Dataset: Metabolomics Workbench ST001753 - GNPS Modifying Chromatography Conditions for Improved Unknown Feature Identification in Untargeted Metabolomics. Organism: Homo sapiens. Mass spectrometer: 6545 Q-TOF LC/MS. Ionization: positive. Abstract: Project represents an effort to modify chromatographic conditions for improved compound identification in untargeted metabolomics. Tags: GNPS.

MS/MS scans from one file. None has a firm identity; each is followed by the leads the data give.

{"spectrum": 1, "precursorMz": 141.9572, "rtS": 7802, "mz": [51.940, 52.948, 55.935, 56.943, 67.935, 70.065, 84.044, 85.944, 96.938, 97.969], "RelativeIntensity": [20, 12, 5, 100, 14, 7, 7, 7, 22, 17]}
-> Likely inorganic or metal-containing ion. Estimated probability 0.80.

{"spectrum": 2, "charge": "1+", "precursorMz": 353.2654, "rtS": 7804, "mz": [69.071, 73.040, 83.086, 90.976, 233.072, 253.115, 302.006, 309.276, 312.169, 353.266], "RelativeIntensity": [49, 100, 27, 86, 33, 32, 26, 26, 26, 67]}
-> Precursor loses CO2 to 309.276. Low-mass fragments fit 73.040 C2H5N2O+. No confident formula. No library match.

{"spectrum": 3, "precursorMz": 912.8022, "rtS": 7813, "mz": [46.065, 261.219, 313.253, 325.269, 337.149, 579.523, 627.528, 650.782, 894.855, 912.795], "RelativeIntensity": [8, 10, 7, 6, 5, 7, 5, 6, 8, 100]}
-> Ion formula probably C58H106NO6+.

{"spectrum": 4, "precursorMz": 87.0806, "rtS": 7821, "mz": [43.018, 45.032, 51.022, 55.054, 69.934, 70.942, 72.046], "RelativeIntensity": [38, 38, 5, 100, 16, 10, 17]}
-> Precursor loses CH4O to 55.054. Low-mass fragments fit 55.054 C4H7+, 43.018 C2H3O+. No confident formula. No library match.

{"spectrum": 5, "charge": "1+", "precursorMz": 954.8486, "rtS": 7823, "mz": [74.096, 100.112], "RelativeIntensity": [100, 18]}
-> Ion formula probably C61H112NO6+. Estimated probability 0.66.

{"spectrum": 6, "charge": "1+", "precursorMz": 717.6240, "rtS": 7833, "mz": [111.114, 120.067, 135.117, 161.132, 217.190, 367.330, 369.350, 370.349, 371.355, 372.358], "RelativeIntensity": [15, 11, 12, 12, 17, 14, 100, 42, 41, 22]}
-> Low-mass fragments fit 161.132 C12H17+, 135.117 C10H15+. No confident formula. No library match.

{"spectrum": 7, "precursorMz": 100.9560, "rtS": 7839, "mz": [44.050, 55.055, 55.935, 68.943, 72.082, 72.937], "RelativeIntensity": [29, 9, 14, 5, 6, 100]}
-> Likely inorganic or metal-containing ion. Estimated probability 0.80.

{"spectrum": 8, "charge": "1+", "precursorMz": 719.5762, "rtS": 7842, "mz": [351.228, 352.231, 719.574], "RelativeIntensity": [12, 1, 100], "label": ["C22H32NaO2+", "", "C49H76NaO2+ precursor"]}
-> Likely the lipid CE 22:6 (C49H76O2, [M+Na]+). Estimated probability 0.79.

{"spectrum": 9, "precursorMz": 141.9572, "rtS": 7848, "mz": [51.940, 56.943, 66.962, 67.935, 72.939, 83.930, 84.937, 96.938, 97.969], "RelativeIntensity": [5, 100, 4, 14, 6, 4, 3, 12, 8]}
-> Likely inorganic or metal-containing ion. Estimated probability 0.80.

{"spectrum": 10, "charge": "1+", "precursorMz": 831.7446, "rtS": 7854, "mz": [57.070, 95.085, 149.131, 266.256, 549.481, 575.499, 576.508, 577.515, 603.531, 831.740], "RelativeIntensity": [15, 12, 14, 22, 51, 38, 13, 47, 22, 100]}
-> Ion formula probably C53H99O6+.

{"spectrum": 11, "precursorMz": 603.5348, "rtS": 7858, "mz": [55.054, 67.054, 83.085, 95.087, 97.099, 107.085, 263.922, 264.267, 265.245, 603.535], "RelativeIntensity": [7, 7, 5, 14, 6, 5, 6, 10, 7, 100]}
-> Ion formula probably C39H71O4+.

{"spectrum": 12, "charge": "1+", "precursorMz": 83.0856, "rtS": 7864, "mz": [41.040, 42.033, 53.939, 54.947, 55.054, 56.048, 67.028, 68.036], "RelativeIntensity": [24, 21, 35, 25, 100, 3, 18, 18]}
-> The ion is C6H11+. A better scan would help confirm this.

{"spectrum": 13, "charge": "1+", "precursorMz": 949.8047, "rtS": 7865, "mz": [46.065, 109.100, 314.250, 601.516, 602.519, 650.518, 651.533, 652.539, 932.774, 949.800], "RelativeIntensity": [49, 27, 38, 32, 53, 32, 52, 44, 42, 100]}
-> Low-mass fragments fit 109.100 C8H13+, 46.065 C2H8N+. No confident formula. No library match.

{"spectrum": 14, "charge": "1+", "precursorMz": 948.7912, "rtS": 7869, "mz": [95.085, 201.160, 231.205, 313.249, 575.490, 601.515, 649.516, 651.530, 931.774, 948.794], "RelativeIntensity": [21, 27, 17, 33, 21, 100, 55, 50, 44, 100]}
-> Low-mass fragments fit 95.085 C7H11+. No confident formula. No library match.

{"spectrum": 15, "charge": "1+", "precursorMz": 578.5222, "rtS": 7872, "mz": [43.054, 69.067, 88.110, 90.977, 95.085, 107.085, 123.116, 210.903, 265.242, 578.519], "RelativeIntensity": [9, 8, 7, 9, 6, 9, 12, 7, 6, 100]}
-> Low-mass fragments fit 123.116 C9H15+, 95.085 C7H11+, 43.054 C3H7+. No confident formula. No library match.

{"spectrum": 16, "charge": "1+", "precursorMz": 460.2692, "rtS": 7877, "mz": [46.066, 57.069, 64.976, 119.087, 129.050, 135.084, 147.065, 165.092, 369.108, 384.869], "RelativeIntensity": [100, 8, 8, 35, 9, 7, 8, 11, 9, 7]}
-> Low-mass fragments fit 57.069 C4H9+, 46.066 C2H8N+. No confident formula. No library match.

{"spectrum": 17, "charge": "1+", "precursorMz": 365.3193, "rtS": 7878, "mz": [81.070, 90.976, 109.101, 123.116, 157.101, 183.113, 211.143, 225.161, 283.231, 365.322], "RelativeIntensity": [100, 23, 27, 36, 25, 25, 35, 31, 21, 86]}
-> Low-mass fragments fit 157.101 C12H13+, 109.101 C8H13+. No confident formula. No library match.

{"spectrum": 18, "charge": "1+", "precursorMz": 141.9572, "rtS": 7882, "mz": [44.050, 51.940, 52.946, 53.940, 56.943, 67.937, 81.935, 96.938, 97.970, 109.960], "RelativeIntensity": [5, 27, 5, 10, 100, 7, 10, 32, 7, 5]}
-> Likely inorganic or metal-containing ion. Estimated probability 0.80.

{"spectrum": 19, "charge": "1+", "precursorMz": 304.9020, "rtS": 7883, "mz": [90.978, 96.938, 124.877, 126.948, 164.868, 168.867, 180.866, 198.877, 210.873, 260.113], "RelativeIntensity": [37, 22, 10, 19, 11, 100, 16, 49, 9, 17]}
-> Likely inorganic or metal-containing ion. Estimated probability 0.80.

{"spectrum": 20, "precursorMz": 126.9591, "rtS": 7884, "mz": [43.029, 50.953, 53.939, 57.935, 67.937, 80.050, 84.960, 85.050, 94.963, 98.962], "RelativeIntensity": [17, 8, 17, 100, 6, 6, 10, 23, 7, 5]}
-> Likely inorganic or metal-containing ion. Estimated probability 0.80.

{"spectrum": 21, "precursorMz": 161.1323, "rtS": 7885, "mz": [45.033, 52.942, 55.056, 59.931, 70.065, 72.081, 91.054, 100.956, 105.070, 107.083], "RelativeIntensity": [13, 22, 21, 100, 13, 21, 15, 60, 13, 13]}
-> Precursor loses C4H8 to 105.070. Low-mass fragments fit 105.070 C8H9+, 91.054 C7H7+. No confident formula. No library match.

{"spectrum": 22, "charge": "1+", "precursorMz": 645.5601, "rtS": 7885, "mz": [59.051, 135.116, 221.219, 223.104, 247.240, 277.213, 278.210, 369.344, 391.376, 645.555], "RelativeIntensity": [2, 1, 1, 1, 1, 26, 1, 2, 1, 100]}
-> Ion formula probably C45H73O2+. A better scan would help confirm this.

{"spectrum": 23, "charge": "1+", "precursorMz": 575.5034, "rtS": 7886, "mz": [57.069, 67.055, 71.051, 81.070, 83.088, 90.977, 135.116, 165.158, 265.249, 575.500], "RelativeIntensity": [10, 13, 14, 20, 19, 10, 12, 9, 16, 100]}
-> Ion formula probably C37H67O4+.

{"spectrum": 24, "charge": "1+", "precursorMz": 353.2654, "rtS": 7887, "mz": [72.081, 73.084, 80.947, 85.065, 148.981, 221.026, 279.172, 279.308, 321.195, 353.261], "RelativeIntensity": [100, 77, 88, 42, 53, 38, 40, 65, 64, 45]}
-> Low-mass fragments fit 85.065 C5H9O+, 72.081 C4H10N+. No confident formula. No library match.

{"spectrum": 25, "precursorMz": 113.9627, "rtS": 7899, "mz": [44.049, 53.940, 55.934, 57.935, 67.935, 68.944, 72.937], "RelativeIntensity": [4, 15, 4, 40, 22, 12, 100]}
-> Likely inorganic or metal-containing ion. Estimated probability 0.80.

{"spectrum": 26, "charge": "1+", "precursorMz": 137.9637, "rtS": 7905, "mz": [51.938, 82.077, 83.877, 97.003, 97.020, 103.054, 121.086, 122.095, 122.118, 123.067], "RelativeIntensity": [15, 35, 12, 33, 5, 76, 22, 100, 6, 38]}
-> No confident formula. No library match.

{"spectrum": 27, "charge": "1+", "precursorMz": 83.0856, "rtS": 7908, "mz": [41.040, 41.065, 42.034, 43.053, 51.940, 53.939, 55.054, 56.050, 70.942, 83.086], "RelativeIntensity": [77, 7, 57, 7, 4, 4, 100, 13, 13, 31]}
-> Ion formula probably C6H11+. The call may need more than this one scan.

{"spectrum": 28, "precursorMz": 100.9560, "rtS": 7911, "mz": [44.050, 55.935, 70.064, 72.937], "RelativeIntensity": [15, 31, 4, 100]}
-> Likely inorganic or metal-containing ion. Estimated probability 0.80.

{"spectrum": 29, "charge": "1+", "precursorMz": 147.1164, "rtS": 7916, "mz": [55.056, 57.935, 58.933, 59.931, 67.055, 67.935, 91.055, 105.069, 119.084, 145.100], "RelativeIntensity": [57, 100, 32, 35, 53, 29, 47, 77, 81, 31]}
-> Ion formula probably C11H15+. A better scan would help confirm this. Some main peaks are unassigned, so the spectrum may be mixed.

{"spectrum": 30, "precursorMz": 175.1472, "rtS": 7920, "mz": [67.054, 77.039, 81.071, 91.055, 95.085, 98.985, 105.069, 107.084, 119.085, 133.100], "RelativeIntensity": [17, 20, 80, 22, 18, 20, 25, 28, 100, 37], "label": ["C5H7+", "C6H5+", "C6H9+", "C7H7+", "C7H11+", "", "C8H9+", "", "C9H11+", "C10H13+"]}
-> Ion formula probably C13H19+. The call may need more than this one scan. Estimated probability 0.56.

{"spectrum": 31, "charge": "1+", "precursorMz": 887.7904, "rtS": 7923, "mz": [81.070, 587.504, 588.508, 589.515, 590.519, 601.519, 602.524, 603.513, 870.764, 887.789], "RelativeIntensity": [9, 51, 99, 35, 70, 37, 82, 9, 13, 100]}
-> Precursor loses NH3 to 870.764. Low-mass fragments fit 81.070 C6H9+. No confident formula. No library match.

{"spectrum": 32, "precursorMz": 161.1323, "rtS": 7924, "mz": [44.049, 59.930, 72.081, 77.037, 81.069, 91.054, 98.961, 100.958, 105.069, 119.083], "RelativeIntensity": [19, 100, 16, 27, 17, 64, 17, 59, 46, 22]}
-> Ion formula probably C12H17+. The call may need more than this one scan. Some main peaks are unassigned, so the spectrum may be mixed.

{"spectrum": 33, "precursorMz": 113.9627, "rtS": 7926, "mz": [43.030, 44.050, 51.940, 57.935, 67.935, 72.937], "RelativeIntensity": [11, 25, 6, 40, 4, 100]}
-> Likely inorganic or metal-containing ion. Estimated probability 0.80.

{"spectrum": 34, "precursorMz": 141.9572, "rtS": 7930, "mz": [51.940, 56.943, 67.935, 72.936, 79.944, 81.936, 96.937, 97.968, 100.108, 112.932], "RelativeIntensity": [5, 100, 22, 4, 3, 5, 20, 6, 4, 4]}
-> Likely inorganic or metal-containing ion. Estimated probability 0.80.
